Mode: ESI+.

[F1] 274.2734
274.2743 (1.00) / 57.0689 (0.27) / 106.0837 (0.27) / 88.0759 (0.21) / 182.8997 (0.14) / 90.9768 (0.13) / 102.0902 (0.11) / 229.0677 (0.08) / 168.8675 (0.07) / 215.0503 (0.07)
[M+H]+ of C16H35NO2; a weak lead is Lauryldiethanolamine, CCCCCCCCCCCCN(CCO)CCO or something close to it.

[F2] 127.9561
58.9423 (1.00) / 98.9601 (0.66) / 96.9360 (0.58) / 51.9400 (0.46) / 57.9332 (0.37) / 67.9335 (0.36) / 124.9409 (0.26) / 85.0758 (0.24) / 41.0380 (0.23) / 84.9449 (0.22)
Reads as inorganic or metal-containing ion.

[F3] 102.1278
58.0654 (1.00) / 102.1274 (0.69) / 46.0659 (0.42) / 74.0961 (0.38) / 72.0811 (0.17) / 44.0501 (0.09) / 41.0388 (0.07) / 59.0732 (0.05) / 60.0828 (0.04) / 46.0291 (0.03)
[M+H]+ of C6H15N, probably Triethylamine, CCN(CC)CC. Likely class: Organonitrogen compounds.
Peaks: 41.0388 C3H5+ (loss of C3H11N); 44.0501 C2H6N+ (loss of C4H10); 46.0659 C2H8N+ (loss of C4H8); 58.0654 C3H8N+ (loss of C3H8); 72.0811 C4H10N+ (loss of C2H6); 74.0961 C4H12N+ (loss of C2H4); 102.1274 precursor
Possible structures for C6H15N [M+H]+ (probability): Triethylamine, CCN(CC)CC, p=80%; something else, p=20%

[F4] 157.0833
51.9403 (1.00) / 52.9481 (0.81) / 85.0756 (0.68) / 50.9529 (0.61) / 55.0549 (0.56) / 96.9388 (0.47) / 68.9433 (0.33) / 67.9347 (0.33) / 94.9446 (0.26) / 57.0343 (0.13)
Reads as inorganic or metal-containing ion. A better scan would help confirm this.

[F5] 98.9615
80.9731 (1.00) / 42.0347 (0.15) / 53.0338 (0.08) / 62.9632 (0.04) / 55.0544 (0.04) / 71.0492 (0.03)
Reads as inorganic or metal-containing ion.

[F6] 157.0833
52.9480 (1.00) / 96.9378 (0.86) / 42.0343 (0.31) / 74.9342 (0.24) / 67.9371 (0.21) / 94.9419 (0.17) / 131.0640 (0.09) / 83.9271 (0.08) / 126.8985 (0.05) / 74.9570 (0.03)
Reads as inorganic or metal-containing ion.

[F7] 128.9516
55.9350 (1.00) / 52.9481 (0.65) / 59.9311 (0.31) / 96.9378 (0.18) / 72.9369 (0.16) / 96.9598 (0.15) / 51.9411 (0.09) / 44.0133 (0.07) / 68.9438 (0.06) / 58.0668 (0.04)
Reads as inorganic or metal-containing ion.

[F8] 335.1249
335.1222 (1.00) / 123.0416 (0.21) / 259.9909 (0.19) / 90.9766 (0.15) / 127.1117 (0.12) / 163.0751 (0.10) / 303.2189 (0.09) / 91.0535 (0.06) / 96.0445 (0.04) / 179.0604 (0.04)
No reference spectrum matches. No confident formula. By mass alone: 127.1117 C8H15O+, 96.0445 C5H6NO+, 91.0535 C7H7+.

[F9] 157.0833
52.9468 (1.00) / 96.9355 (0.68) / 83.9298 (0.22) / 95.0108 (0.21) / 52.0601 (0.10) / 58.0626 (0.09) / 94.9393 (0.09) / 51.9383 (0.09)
Reads as inorganic or metal-containing ion.

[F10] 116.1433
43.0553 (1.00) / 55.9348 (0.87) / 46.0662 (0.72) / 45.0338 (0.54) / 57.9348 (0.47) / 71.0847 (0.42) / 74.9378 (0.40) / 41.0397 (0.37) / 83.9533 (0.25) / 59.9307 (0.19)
Best ion formula, uncertain: C7H18N+. This spectrum alone may not be enough to confirm it. Some main peaks are unassigned, so the spectrum may be mixed.

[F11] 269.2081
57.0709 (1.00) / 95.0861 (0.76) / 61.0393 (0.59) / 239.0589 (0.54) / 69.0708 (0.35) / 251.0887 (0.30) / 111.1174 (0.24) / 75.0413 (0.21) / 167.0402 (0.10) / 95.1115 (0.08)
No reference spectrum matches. No confident formula.

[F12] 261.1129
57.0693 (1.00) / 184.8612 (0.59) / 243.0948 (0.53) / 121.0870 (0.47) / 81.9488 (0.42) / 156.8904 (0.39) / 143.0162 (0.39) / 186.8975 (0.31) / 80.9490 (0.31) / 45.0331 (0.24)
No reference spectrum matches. No confident formula. By mass alone: 57.0693 C4H9+, 45.0331 C2H5O+.

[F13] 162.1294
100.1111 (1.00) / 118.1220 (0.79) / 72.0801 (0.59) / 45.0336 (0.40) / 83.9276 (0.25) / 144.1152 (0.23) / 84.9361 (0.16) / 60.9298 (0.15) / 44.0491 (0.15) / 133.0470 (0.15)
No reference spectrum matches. No confident formula. By mass alone: 100.1111 C6H14N+, 72.0801 C4H10N+, 44.0491 C2H6N+.

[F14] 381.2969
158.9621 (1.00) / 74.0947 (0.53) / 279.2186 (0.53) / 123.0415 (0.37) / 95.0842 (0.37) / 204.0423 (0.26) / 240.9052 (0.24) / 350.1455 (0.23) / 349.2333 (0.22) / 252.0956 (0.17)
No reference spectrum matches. No confident formula.

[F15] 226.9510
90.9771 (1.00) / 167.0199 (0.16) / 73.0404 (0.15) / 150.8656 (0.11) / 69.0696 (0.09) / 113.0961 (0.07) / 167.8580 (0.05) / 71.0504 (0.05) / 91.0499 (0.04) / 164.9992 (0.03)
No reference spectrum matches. No confident formula.

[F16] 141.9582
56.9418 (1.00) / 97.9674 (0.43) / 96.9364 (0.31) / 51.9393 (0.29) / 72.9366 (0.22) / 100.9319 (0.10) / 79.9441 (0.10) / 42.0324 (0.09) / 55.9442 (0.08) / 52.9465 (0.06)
Reads as inorganic or metal-containing ion.

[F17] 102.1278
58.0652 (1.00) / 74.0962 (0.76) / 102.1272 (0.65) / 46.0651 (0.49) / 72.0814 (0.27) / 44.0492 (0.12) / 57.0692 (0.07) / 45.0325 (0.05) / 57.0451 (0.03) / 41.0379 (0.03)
[M+H]+ of C6H15N, probably Triethylamine, CCN(CC)CC. Likely class: Organonitrogen compounds.
Peaks: 44.0492 C2H6N+ (loss of C4H10); 46.0651 C2H8N+ (loss of C4H8); 57.0692 C4H9+ (loss of C2H7N); 58.0652 C3H8N+ (loss of C3H8); 72.0814 C4H10N+ (loss of C2H6); 74.0962 C4H12N+ (loss of C2H4); 102.1272 precursor
Possible structures for C6H15N [M+H]+ (probability): Triethylamine, CCN(CC)CC, p=80%; something else, p=20%

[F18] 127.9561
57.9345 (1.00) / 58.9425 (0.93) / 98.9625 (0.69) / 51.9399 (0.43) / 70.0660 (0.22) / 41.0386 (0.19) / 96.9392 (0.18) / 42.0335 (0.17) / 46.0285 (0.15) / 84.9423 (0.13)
Reads as inorganic or metal-containing ion.

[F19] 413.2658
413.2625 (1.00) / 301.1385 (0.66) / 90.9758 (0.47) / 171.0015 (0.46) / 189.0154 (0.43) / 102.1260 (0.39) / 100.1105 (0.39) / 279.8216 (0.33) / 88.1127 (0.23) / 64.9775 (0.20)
[M+Na]+ of C24H38O4; a weak lead is Diisooctyl phthalate, CC(C)CCCCCOC(=O)c1ccccc1C(=O)OCCCCCC(C)C or something close to it.

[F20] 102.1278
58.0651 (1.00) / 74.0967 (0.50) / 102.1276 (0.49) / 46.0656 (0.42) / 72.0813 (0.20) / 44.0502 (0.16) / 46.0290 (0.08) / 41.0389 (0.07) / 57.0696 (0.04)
[M+H]+ of C6H15N, probably Triethylamine, CCN(CC)CC.
Peaks: 41.0389 C3H5+ (loss of C3H11N); 44.0502 C2H6N+ (loss of C4H10); 46.0656 C2H8N+ (loss of C4H8); 57.0696 C4H9+ (loss of C2H7N); 58.0651 C3H8N+ (loss of C3H8); 72.0813 C4H10N+ (loss of C2H6); 74.0967 C4H12N+ (loss of C2H4); 102.1276 precursor
Possible structures for C6H15N [M+H]+ (probability): Triethylamine, CCN(CC)CC, p=80%; something else, p=20%

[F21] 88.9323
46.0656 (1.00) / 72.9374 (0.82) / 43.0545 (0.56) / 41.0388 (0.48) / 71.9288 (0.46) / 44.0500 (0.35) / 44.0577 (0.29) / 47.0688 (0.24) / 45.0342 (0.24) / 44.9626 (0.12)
Probably not a sample metabolite as such: iron adduct ion, FeHO2+.

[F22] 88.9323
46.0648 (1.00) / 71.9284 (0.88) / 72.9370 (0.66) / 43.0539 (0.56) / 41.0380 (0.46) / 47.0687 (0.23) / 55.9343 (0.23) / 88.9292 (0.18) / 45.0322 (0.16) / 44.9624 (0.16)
Probably not a sample metabolite as such: iron adduct ion, FeHO2+.

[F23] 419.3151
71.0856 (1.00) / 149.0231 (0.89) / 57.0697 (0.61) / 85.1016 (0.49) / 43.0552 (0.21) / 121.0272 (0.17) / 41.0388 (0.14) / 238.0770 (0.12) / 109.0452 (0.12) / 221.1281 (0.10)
[M+H]+ of C26H42O4; a weak lead is Diisononyl phthalate, CC(C)CCCCCCOC(=O)c1ccccc1C(=O)OCCCCCCC(C)C or something close to it. Likely class: Benzene and substituted derivatives.
Peaks: 41.0388 C3H5+; 57.0697 C4H9+; 71.0856 C5H11+; 85.1016 C6H13+; 121.0272 C7H5O2+; 149.0231 C8H5O3+
Possible structures for C26H42O4 [M+H]+ (probability): Diisononyl phthalate, CC(C)CCCCCCOC(=O)c1ccccc1C(=O)OCCCCCCC(C)C, p=68%; Bis(3,5,5-trimethylhexyl) phthalate, CC(CCOC(=O)c1ccccc1C(=O)OCCC(C)CC(C)(C)C)CC(C)(C)C, p=8%; something else, p=24%

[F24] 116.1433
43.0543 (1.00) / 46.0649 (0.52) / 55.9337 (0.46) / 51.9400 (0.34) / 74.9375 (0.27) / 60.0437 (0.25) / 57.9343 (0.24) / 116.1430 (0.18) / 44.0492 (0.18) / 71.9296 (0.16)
Likely formula C7H17N ([M+H]+, ion C7H18N+). Some main peaks are unassigned, so the spectrum may be mixed.

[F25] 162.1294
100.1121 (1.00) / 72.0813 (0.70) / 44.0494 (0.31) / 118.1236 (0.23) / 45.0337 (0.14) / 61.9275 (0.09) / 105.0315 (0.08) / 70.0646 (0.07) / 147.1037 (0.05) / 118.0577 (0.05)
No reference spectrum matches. No confident formula. By mass alone: 100.1121 C6H14N+, 44.0494 C2H6N+.

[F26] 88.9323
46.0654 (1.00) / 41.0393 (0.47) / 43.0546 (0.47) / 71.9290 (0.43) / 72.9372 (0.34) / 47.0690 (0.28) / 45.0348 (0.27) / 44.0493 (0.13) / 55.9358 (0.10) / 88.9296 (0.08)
Probably not a sample metabolite as such: iron adduct ion, FeHO2+.

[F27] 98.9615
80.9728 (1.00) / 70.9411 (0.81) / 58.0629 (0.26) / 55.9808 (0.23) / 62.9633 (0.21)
Reads as inorganic or metal-containing ion.

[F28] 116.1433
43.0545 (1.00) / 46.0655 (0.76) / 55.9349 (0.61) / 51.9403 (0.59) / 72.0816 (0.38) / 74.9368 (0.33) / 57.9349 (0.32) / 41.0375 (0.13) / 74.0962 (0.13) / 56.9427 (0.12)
Likely formula C7H17N ([M+H]+, ion C7H18N+).

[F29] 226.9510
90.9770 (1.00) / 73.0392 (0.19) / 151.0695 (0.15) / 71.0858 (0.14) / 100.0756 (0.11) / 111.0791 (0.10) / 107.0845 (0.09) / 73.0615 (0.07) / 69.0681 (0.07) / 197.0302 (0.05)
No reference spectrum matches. No confident formula.

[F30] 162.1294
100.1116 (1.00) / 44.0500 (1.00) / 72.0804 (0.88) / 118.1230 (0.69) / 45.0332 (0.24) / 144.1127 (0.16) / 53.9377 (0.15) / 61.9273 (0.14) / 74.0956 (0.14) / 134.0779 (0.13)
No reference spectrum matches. No confident formula. By mass alone: 100.1116 C6H14N+, 74.0956 C4H12N+, 72.0804 C4H10N+, 44.0500 C2H6N+.

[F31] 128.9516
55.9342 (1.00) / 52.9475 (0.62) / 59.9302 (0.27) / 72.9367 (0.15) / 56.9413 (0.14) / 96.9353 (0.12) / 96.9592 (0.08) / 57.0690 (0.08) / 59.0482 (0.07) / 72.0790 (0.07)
Reads as inorganic or metal-containing ion.

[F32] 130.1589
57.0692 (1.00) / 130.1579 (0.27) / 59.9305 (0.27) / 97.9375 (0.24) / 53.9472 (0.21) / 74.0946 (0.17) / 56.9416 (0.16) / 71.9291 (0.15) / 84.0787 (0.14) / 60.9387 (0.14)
Composition C8H20N+; not identified further. Some main peaks are unassigned, so the spectrum may be mixed.

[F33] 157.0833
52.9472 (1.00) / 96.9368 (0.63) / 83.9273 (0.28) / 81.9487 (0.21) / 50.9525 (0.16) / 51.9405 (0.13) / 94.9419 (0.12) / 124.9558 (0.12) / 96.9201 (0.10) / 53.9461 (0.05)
Reads as inorganic or metal-containing ion.

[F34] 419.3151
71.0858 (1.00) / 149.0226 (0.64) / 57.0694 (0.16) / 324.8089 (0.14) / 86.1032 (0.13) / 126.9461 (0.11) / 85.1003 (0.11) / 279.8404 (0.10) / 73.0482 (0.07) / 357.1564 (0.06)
Best ion formula, uncertain: C26H43O4+. This spectrum alone may not be enough to confirm it.
Peaks: 57.0694 C4H9+; 71.0858 C5H11+; 85.1003 C6H13+; 149.0226 C8H5O3+

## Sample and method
Organism: Homo sapiens
Instrument: 6545 Q-TOF LC/MS
Study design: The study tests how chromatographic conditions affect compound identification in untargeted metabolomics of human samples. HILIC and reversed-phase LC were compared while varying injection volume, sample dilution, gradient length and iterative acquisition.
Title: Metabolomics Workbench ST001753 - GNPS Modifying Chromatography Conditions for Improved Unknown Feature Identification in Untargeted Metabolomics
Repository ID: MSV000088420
